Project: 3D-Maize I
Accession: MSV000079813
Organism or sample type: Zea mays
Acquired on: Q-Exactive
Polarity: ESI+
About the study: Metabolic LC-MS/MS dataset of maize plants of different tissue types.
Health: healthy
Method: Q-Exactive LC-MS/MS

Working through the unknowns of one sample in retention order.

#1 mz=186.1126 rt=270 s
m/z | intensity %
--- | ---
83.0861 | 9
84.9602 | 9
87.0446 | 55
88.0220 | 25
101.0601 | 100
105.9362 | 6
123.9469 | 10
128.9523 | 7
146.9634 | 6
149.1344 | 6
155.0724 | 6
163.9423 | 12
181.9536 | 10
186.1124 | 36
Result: Tentative composition C9H16NO3+.
Fragment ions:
  83.0861: C6H11+
  87.0446: C4H7O2+
  101.0601: C5H9O2+
  186.1124: precursor

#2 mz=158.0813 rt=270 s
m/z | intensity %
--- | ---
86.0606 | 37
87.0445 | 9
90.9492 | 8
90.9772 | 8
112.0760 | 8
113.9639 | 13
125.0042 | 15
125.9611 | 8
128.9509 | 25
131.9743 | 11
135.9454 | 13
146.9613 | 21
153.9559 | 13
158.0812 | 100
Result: Ion formula C7H12NO3+; adduct and structure open. Another ion of the same compound would help confirm this.

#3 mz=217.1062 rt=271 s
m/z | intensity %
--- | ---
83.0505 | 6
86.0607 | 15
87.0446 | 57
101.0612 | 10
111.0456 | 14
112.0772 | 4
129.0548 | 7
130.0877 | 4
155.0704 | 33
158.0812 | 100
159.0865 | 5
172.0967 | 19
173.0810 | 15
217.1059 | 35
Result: Tentative composition C9H14N4NaO+. This spectrum alone may not be enough to confirm it.

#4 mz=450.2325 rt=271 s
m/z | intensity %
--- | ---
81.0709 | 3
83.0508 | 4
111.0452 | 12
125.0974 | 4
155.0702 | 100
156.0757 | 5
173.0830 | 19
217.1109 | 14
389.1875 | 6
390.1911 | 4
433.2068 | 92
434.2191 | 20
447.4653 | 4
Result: Likely 1,4,7,14,17,20-hexaoxacyclohexacosane-8,13,21,26-tetrone, O=C1CCCCC(=O)OCCOCCOC(=O)CCCCC(=O)OCCOCCO1 (C20H32O10, [M+NH4]+). Likely class: Carboxylic acids and derivatives.
Fragment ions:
  111.0452: C6H7O2+
  155.0702: C8H11O3+
  173.0830: C11H11NO+•
  217.1109: C13H15NO2+•
  433.2068: C20H33O10+
Chance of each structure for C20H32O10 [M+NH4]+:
  0.72 1,4,7,14,17,20-hexaoxacyclohexacosane-8,13,21,26-tetrone, O=C1CCCCC(=O)OCCOCCOC(=O)CCCCC(=O)OCCOCCO1
  0.28 not listed

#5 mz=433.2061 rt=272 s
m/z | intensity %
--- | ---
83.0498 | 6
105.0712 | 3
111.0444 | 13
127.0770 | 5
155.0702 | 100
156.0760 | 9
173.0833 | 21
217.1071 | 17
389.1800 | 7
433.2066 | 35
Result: [M+H]+ of C20H32O10; best candidate, uncertain: 1,4,7,14,17,20-hexaoxacyclohexacosane-8,13,21,26-tetrone, O=C1CCCCC(=O)OCCOCCOC(=O)CCCCC(=O)OCCOCCO1. Likely class: Carboxylic acids and derivatives.
Fragment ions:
  83.0498: C5H7O+
  111.0444: C6H7O2+
  155.0702: C8H11O3+
  217.1071: C10H17O5+
  389.1800: C18H29O9+
  433.2066: precursor
Chance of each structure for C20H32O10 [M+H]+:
  0.67 1,4,7,14,17,20-hexaoxacyclohexacosane-8,13,21,26-tetrone, O=C1CCCCC(=O)OCCOCCOC(=O)CCCCC(=O)OCCOCCO1
  0.33 not listed

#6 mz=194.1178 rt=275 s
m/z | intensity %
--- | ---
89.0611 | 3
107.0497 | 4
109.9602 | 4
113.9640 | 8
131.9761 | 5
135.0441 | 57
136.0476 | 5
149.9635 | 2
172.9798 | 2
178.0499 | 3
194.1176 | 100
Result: Ion formula C11H16NO2+; adduct and structure open. A better scan would help confirm this.
Fragment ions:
  107.0497: C7H7O+
  135.0441: C8H7O2+
  194.1176: precursor

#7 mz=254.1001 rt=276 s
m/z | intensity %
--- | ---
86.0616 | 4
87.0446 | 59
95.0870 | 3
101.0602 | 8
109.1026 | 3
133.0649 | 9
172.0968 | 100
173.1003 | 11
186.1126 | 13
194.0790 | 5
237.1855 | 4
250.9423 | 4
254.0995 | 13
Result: [M+Na]+ of C10H17NO5; best candidate, uncertain: 2-[acetyl(2-acetyloxyethyl)amino]ethyl acetate, CC(=O)OCCN(CCOC(C)=O)C(C)=O. Likely class: Carboxylic acids and derivatives.
Fragment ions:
  87.0446: C4H7O2+
  101.0602: C5H9O2+
  133.0649: C9H9O+
  172.0968: C8H14NO3+
  186.1126: C9H16NO3+
  194.0790: C8H13NNaO3+
  254.0995: precursor
Chance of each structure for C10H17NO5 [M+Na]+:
  0.63 2-[acetyl(2-acetyloxyethyl)amino]ethyl acetate, CC(=O)OCCN(CCOC(C)=O)C(C)=O
  0.37 not listed

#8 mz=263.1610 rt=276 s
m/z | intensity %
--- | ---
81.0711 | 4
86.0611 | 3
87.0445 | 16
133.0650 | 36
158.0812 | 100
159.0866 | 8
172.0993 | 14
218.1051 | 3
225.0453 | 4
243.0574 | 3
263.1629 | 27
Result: Tentative composition C11H23N2O5+. A better scan would help confirm this.
Fragment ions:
  87.0445: C4H7O2+
  133.0650: C9H9O+
  158.0812: C7H12NO3+
  172.0993: C11H12N2+•
  263.1629: precursor

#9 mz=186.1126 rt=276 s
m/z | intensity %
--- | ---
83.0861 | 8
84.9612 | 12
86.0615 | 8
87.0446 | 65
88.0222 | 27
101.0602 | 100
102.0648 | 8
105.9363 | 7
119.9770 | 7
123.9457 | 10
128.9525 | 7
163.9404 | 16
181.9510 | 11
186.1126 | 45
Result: Tentative composition C9H16NO3+.
Fragment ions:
  83.0861: C6H11+
  87.0446: C4H7O2+
  101.0602: C5H9O2+
  186.1126: precursor

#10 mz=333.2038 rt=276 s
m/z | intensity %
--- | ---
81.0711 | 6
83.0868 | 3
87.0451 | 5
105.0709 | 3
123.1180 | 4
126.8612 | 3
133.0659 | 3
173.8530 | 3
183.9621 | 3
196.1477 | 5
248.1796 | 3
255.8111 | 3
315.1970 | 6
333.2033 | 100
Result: Ion formula C18H30NaO4+; adduct and structure open. Another ion of the same compound would help confirm this.

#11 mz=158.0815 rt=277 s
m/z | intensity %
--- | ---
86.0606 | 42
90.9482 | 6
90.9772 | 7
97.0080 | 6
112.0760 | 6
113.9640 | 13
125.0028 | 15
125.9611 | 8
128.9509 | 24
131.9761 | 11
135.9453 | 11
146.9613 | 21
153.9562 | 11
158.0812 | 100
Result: Likely inorganic or metal-containing ion. A better scan would help confirm this.

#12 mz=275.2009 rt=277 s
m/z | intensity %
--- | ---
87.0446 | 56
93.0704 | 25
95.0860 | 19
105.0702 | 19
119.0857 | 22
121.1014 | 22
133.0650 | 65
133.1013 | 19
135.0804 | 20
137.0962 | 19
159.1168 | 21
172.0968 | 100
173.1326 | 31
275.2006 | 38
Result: C18H27O2+; most likely C18H26O2 as [M+H]+. No structure assigned.
Fragment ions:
  87.0446: C4H7O2+
  93.0704: C7H9+
  95.0860: C7H11+
  105.0702: C8H9+
  119.0857: C9H11+
  121.1014: C9H13+
  133.0650: C9H9O+
  133.1013: C10H13+
  135.0804: C9H11O+
  137.0962: C9H13O+
  159.1168: C12H15+
  173.1326: C13H17+
  275.2006: precursor

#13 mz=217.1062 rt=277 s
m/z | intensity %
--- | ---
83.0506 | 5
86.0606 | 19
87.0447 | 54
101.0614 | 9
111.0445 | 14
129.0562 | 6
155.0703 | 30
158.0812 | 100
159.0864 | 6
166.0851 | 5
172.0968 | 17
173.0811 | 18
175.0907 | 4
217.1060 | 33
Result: [M+Na]+ of C9H14N4O; best candidate, uncertain: Azimexon, CC(C)(N1CC1C#N)N1CC1C(N)=O. This spectrum alone may not be enough to confirm it.
Fragment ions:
  86.0606: C4H8NO+
  158.0812: C8H11N2Na+•
  173.0811: C7H10N4Na+
  217.1060: precursor
Chance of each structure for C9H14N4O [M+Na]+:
  0.54 Azimexon, CC(C)(N1CC1C#N)N1CC1C(N)=O
  0.46 not listed

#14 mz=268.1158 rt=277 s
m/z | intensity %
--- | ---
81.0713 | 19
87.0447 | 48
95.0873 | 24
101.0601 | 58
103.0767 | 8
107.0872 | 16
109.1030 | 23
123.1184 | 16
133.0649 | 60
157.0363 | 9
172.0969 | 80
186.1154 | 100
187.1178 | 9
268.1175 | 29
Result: Tentative composition C11H19NNaO5+. Another ion of the same compound would help confirm this.
Fragment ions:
  87.0447: C4H7O2+
  101.0601: C5H9O2+
  133.0649: C9H9O+
  172.0969: C8H14NO3+
  268.1175: precursor

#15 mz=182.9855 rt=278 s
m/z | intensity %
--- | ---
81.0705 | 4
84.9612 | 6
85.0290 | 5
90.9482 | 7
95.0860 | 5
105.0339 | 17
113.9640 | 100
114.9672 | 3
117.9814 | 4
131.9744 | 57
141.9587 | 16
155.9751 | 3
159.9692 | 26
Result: Likely inorganic or metal-containing ion.

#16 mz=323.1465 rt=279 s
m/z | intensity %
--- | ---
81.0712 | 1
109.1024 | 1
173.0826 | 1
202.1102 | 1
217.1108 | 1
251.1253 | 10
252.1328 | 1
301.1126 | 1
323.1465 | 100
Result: Tentative composition C15H24NaO6+. A better scan would help confirm this.
Fragment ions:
  109.1024: C8H13+
  251.1253: C12H20NaO4+
  323.1465: precursor

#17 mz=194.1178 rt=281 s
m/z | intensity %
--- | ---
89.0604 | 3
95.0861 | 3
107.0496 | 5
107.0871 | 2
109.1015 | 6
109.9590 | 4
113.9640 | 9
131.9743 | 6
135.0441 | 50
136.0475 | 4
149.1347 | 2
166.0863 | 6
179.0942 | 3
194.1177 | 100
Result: C11H16NO2+; most likely C11H15NO2 as [M+H]+. No structure assigned.
Fragment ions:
  95.0861: C7H11+
  107.0496: C7H7O+
  109.1015: C8H13+
  135.0441: C8H7O2+
  166.0863: C9H12NO2+
  194.1177: precursor

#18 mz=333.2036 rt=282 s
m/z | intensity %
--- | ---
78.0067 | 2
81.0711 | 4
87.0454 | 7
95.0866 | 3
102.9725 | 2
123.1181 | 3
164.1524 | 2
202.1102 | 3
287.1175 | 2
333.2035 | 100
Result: Tentative composition C18H30NaO4+. A better scan would help confirm this.

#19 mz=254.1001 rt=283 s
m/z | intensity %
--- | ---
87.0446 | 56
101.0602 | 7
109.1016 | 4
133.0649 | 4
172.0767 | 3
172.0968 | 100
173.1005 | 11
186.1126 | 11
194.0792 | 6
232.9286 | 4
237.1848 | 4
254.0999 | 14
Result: [M+Na]+ of C10H17NO5; best candidate, uncertain: 2-[acetyl(2-acetyloxyethyl)amino]ethyl acetate, CC(=O)OCCN(CCOC(C)=O)C(C)=O. Likely class: Carboxylic acids and derivatives.
Fragment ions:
  87.0446: C4H7O2+
  101.0602: C5H9O2+
  109.1016: C8H13+
  172.0968: C8H14NO3+
  186.1126: C9H16NO3+
  194.0792: C8H13NNaO3+
  254.0999: precursor
Chance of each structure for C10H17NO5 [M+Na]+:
  0.64 2-[acetyl(2-acetyloxyethyl)amino]ethyl acetate, CC(=O)OCCN(CCOC(C)=O)C(C)=O
  0.36 not listed

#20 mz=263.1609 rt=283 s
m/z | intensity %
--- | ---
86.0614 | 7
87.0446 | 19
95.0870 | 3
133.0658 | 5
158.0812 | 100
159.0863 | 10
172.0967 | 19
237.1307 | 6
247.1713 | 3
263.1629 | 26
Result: Tentative composition C11H23N2O5+. A better scan would help confirm this.
Fragment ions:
  87.0446: C4H7O2+
  133.0658: C9H9O+
  158.0812: C7H12NO3+
  172.0967: C8H14NO3+
  263.1629: precursor

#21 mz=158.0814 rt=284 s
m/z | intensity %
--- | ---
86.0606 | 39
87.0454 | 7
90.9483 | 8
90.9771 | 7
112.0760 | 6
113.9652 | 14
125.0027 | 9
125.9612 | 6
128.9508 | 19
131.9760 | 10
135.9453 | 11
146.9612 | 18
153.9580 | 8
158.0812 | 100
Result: Likely inorganic or metal-containing ion. A better scan would help confirm this.

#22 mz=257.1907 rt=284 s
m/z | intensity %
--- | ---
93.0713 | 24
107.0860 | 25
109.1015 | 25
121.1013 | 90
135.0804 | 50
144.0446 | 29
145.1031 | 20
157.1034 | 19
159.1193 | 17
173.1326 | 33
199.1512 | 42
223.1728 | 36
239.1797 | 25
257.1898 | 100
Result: Tentative composition C18H25O+. A better scan would help confirm this.

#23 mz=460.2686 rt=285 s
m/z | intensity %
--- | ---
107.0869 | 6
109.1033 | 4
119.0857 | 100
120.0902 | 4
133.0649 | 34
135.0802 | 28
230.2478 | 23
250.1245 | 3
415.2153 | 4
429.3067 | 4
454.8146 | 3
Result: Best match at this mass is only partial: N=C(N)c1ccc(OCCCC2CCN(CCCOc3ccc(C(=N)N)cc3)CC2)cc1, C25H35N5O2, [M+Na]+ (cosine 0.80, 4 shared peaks). Formula: undetermined. Small ions: 119.0857 C9H11+.

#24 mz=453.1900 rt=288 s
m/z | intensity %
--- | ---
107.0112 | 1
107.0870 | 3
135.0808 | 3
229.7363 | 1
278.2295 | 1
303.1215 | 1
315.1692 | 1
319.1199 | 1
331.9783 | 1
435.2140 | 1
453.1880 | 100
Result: C24H30NaO7+; most likely C24H30O7 as [M+Na]+. No structure assigned. A better scan would help confirm this.
Fragment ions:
  107.0112: C4H4NaO2+
  135.0808: C9H11O+
  303.1215: C15H20NaO5+
  319.1199: C17H19O6+
  453.1880: precursor

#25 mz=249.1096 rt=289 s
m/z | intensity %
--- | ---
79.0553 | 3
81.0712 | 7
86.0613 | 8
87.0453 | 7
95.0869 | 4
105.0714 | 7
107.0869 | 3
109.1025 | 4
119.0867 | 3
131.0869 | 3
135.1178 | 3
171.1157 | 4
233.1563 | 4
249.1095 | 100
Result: Tentative composition C12H18NaO4+. A better scan would help confirm this.

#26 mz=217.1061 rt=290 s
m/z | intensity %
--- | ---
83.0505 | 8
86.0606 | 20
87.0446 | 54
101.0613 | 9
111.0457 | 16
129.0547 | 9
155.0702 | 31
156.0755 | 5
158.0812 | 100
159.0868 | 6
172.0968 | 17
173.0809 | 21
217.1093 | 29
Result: Tentative composition C10H17O5+. May be an in-source fragment. Much of the strong signal is not assigned to this ion.

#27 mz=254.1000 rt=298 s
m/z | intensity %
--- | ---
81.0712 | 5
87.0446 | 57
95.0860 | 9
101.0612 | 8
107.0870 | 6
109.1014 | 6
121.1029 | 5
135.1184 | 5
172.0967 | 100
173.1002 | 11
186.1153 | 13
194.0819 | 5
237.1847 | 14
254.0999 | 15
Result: C10H17NNaO5+; most likely C10H17NO5 as [M+Na]+. No structure assigned. A better scan would help confirm this.
Fragment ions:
  87.0446: C4H7O2+
  95.0860: C7H11+
  109.1014: C8H13+
  172.0967: C8H14NO3+
  194.0819: C10H12NO3+
  254.0999: precursor
Chance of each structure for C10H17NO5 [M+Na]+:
  0.27 2-[acetyl(2-acetyloxyethyl)amino]ethyl acetate, CC(=O)OCCN(CCOC(C)=O)C(C)=O
  0.73 not listed

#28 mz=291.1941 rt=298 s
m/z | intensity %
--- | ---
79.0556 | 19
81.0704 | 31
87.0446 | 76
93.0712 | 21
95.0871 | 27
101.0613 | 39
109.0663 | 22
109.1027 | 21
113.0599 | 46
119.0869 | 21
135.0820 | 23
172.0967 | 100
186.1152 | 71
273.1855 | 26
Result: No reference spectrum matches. Formula: undetermined. Precursor loses H2O to 273.1855. Small ions: 113.0599 C6H9O2+, 87.0446 C4H7O2+, 81.0704 C6H9+.

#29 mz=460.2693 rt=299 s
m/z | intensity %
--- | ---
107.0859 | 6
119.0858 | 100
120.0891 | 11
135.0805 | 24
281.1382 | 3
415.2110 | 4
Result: C26H38NO6+; most likely C26H34O6 as [M+NH4]+. No structure assigned. A better scan would help confirm this.
Fragment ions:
  107.0859: C8H11+
  119.0858: C9H11+
  135.0805: C9H11O+
  415.2110: C24H31O6+
